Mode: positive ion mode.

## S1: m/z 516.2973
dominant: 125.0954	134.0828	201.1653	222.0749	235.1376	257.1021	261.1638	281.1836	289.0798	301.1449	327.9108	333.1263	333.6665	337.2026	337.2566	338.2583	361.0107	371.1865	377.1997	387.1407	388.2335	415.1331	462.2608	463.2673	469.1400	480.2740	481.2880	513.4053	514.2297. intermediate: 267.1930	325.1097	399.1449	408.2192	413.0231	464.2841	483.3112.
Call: Tentative composition C26H46NO7S+. Likely class: Steroids and steroid derivatives. Elutes at 243 s.
Assigned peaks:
  m/z 125.0954 C8H13O+
  m/z 222.0749 C11H12NO4+
  m/z 235.1376 C11H23O3S+
  m/z 257.1021 C12H17O6+
  m/z 261.1638 C20H21+
  m/z 301.1449 C15H25O4S+
  m/z 333.1263 C14H23NO6S+•
  m/z 338.2583 C24H34O+•
  m/z 371.1865 C19H31O5S+
  m/z 377.1997 C18H33O6S+
  m/z 388.2335 C19H34NO7+
  m/z 480.2740 C26H42NO5S+ (loss of 2 H2O)
  m/z 481.2880 C26H43NO5S+•

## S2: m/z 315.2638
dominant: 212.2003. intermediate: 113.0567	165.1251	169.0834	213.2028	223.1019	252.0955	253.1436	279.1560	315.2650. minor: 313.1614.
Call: Tentative composition C17H35N2O3+. A better scan would help confirm this. Elutes at 246 s.
Assigned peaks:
  m/z 212.2003 C13H26NO+
  m/z 315.2650 C17H35N2O3+ precursor

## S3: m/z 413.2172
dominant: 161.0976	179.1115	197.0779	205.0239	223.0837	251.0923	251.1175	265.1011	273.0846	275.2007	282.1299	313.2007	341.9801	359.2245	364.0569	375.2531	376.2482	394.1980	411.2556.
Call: Tentative composition C19H34NaO8+. Another ion of the same compound would help confirm this. Elutes at 244 s.

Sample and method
Species: Homo sapiens
Mass spectrometer: maXis
Preparation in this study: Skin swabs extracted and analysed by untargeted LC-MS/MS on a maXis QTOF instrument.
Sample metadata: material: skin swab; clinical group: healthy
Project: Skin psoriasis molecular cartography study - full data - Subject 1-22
